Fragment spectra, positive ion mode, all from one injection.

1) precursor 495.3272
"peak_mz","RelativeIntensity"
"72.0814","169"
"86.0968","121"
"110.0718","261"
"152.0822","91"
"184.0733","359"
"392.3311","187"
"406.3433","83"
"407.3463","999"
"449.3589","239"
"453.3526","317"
Low-mass fragments fit 152.0822 C7H10N3O+, 110.0718 C5H8N3+, 86.0968 C5H12N+, 72.0814 C4H10N+. Possible markers: 110.0718 (histidine immonium). Elutes at 985 s.

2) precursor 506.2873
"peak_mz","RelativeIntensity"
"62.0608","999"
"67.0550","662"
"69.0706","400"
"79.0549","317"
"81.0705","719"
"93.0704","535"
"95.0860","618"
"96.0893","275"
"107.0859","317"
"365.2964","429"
Tentative formulas, best first: C24H45NO8P+ 0.31. Low-mass fragments fit 95.0860 C7H11+, 93.0704 C7H9+, 81.0705 C6H9+, 67.0550 C5H7+, 62.0608 C2H8NO+. Elutes at 981 s.

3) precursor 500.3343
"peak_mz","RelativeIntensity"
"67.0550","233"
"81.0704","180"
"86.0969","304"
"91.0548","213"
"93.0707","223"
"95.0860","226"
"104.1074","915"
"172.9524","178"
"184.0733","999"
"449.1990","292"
Tentative formulas, best first: C23H51NO8P+ 0.30. Low-mass fragments fit 104.1074 C5H14NO+, 95.0860 C7H11+, 93.0707 C7H9+, 86.0969 C5H12N+, 67.0550 C5H7+. Possible markers: 104.1074 (choline). Elutes at 973 s.

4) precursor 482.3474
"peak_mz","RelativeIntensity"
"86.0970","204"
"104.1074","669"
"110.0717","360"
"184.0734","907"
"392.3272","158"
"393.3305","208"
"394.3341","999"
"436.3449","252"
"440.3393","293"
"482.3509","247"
Losses from the precursor: C2H2O to 440.3393. Low-mass fragments fit 110.0717 C5H8N3+, 104.1074 C5H14NO+, 86.0970 C5H12N+. Possible markers: 110.0717 (histidine immonium), 104.1074 (choline). Elutes at 945 s.

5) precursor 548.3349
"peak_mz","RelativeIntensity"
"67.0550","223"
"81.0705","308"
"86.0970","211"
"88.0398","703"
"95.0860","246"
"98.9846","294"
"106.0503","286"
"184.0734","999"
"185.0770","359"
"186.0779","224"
Ion formula probably C27H51NO8P+. This spectrum alone may not be enough to confirm it. Elutes at 973 s.

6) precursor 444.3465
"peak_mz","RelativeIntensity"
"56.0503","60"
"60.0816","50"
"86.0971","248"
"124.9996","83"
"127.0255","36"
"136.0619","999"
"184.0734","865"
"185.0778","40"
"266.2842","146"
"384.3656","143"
Low-mass fragments fit 136.0619 C5H6N5+, 86.0971 C5H12N+. Possible markers: 136.0619 (protonated adenine). Elutes at 959 s.

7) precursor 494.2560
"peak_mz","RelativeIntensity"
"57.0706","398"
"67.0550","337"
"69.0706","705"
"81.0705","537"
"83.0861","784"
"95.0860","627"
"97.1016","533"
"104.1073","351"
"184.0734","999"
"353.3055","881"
Low-mass fragments fit 97.1016 C7H13+, 95.0860 C7H11+, 83.0861 C6H11+, 81.0705 C6H9+, 69.0706 C5H9+. Elutes at 968 s.

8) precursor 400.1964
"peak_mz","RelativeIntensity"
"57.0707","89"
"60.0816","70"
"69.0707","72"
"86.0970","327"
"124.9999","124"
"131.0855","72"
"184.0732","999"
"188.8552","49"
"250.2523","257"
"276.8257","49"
Tentative formulas, best first: C19H30NO8+ 0.37. Low-mass fragments fit 131.0855 C10H11+, 86.0970 C5H12N+. Elutes at 962 s.

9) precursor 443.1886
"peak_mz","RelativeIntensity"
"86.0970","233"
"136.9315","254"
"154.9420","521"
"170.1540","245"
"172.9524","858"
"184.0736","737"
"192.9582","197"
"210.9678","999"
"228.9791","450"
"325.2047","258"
Low-mass fragments fit 86.0970 C5H12N+. Elutes at 967 s.

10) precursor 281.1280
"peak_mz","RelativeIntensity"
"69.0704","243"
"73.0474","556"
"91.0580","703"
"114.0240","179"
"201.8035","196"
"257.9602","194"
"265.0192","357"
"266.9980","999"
Reads as siloxane background ion. Elutes at 986 s.

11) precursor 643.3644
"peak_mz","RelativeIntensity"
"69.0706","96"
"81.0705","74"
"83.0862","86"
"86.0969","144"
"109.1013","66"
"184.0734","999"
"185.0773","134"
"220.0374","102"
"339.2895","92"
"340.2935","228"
Low-mass fragments fit 109.1013 C8H13+, 86.0969 C5H12N+, 83.0862 C6H11+, 81.0705 C6H9+, 69.0706 C5H9+. Elutes at 964 s.

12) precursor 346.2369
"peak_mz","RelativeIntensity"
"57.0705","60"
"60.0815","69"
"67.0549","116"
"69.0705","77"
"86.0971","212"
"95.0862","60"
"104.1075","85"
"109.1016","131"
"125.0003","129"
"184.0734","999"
Low-mass fragments fit 109.1016 C8H13+, 104.1075 C5H14NO+, 86.0971 C5H12N+, 69.0705 C5H9+, 67.0549 C5H7+. Elutes at 946 s.

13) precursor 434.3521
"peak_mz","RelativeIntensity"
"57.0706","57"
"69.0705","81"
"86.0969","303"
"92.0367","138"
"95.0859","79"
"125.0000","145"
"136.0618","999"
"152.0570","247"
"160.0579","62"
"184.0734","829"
Low-mass fragments fit 136.0618 C5H6N5+, 95.0859 C7H11+, 86.0969 C5H12N+, 69.0705 C5H9+, 57.0706 C4H9+. Possible markers: 136.0618 (protonated adenine). Elutes at 960 s.

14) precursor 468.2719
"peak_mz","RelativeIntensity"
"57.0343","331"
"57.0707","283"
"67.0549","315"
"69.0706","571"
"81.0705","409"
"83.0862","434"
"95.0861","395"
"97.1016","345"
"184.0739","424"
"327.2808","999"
Assigned ions: 83.0862 C6H11+, 69.0706 C5H9+. Ion formula probably C21H43NO8P+. Elutes at 947 s.

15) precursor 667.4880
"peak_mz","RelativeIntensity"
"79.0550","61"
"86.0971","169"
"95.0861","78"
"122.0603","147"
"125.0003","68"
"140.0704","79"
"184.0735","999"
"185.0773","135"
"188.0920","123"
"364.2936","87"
Low-mass fragments fit 122.0603 C7H8NO+, 95.0861 C7H11+, 86.0971 C5H12N+, 79.0550 C6H7+. Elutes at 963 s.

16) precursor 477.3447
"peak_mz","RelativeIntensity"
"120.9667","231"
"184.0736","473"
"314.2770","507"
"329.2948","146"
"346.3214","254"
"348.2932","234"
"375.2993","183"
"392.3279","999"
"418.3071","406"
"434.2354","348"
Unknown. Elutes at 984 s.

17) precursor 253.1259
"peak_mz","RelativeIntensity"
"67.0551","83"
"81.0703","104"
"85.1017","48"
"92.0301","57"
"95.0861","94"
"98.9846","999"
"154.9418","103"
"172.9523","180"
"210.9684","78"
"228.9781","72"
Low-mass fragments fit 95.0861 C7H11+, 81.0703 C6H9+. Elutes at 966 s.

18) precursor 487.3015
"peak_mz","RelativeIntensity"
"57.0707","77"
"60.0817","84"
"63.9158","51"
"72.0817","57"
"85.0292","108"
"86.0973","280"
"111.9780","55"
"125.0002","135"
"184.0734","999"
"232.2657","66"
Low-mass fragments fit 86.0973 C5H12N+, 85.0292 C4H5O2+, 57.0707 C4H9+. Elutes at 976 s.

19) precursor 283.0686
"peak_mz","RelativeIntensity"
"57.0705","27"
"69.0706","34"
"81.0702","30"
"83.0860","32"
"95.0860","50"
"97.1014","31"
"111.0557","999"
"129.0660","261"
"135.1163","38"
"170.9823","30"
Tentative formulas, best first: C8H16N2O7P+ 0.14. Low-mass fragments fit 129.0660 C5H9N2O2+, 111.0557 C5H7N2O+. Elutes at 992 s.

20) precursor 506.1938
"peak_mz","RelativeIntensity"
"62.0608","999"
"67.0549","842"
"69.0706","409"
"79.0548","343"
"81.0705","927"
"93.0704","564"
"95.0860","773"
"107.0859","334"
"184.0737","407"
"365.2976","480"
Tentative formulas, best first: C25H33NO8P+ 0.19. Low-mass fragments fit 95.0860 C7H11+, 93.0704 C7H9+, 81.0705 C6H9+, 67.0549 C5H7+, 62.0608 C2H8NO+. Elutes at 983 s.

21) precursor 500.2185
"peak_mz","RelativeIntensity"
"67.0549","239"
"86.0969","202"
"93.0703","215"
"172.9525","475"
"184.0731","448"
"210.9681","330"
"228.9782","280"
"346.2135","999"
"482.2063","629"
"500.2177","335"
Low-mass fragments fit 93.0703 C7H9+, 86.0969 C5H12N+, 67.0549 C5H7+. Elutes at 965 s.

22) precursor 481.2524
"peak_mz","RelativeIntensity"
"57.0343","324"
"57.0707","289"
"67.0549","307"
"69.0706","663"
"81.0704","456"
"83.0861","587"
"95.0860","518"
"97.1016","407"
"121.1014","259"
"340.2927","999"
Low-mass fragments fit 97.1016 C7H13+, 95.0860 C7H11+, 83.0861 C6H11+, 81.0704 C6H9+, 69.0706 C5H9+. Elutes at 990 s.

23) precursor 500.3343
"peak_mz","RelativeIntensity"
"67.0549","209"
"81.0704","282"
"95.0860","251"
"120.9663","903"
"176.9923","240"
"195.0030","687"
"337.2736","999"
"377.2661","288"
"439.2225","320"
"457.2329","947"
Low-mass fragments fit 95.0860 C7H11+, 81.0704 C6H9+, 67.0549 C5H7+. Elutes at 943 s.

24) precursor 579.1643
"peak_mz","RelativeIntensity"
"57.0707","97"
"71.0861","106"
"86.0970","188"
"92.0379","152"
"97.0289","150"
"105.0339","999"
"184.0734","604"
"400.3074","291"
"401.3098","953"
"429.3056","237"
Low-mass fragments fit 97.0289 C5H5O2+, 86.0970 C5H12N+, 71.0861 C5H11+. Elutes at 992 s.

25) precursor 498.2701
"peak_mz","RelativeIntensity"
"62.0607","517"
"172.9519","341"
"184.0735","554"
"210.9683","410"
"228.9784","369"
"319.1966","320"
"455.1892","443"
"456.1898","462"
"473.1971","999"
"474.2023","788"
Low-mass fragments fit 62.0607 C2H8NO+. Elutes at 944 s.

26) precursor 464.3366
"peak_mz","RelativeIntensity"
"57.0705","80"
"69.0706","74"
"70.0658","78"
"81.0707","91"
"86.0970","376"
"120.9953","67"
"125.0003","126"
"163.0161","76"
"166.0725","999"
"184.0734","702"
Low-mass fragments fit 166.0725 C6H8N5O+, 86.0970 C5H12N+, 81.0707 C6H9+, 70.0658 C4H8N+, 57.0705 C4H9+. Elutes at 970 s.

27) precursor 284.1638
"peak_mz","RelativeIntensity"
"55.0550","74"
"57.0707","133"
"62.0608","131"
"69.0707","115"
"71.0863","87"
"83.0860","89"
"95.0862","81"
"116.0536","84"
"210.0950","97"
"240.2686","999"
Low-mass fragments fit 95.0862 C7H11+, 83.0860 C6H11+, 71.0863 C5H11+, 69.0707 C5H9+, 62.0608 C2H8NO+. Elutes at 964 s.

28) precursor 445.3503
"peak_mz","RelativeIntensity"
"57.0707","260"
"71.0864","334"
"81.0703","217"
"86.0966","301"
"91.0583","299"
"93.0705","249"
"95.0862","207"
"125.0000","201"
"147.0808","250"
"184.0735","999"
Low-mass fragments fit 95.0862 C7H11+, 93.0705 C7H9+, 86.0966 C5H12N+, 81.0703 C6H9+. Elutes at 978 s.

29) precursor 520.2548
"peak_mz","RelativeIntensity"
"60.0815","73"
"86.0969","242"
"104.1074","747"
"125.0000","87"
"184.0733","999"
Tentative formulas, best first: C27H38NO9+ 0.74. Assuming C27H38NO9+: fragments: 104.1074 C5H14NO+, 86.0969 C5H12N+, 60.0815 C3H10N+. Elutes at 950 s.

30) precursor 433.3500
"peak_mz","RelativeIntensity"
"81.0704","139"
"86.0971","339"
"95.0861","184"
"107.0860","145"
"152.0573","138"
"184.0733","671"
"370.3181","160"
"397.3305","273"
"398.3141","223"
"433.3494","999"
Losses from the precursor: H2O + NH3 to 398.3141, 2 H2O to 397.3305. Low-mass fragments fit 107.0860 C8H11+, 95.0861 C7H11+, 86.0971 C5H12N+, 81.0704 C6H9+. Elutes at 970 s.

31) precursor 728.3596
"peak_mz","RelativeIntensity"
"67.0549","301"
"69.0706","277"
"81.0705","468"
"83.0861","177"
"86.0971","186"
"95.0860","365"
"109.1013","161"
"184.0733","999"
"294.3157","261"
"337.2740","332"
Tentative formulas, best first: C34H54N3O14+ 0.13; C46H50NO7+ 0.13. Low-mass fragments fit 95.0860 C7H11+, 86.0971 C5H12N+, 81.0705 C6H9+, 69.0706 C5H9+, 67.0549 C5H7+. Elutes at 943 s.

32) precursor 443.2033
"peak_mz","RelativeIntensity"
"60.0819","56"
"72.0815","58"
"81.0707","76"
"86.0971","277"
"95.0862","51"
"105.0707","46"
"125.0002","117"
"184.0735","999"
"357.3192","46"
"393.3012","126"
Low-mass fragments fit 95.0862 C7H11+, 86.0971 C5H12N+, 81.0707 C6H9+, 72.0815 C4H10N+. Elutes at 940 s.

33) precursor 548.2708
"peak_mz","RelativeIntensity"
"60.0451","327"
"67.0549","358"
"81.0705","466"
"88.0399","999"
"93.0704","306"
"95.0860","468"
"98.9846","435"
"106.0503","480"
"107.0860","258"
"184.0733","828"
Low-mass fragments fit 106.0503 C3H8NO3+, 95.0860 C7H11+, 88.0399 C3H6NO2+, 81.0705 C6H9+, 67.0549 C5H7+. Elutes at 976 s.

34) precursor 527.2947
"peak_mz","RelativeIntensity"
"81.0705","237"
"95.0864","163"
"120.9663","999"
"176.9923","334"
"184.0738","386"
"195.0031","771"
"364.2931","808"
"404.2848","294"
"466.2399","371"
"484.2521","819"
Low-mass fragments fit 81.0705 C6H9+. Elutes at 982 s.

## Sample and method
Sample origin: Caenorhabditis elegans
MS platform: Q Exactive HF
Sample: material: worm body (endo-metabolome); genotype: wild type (N2); method: MS2 acquisition: prm
Title: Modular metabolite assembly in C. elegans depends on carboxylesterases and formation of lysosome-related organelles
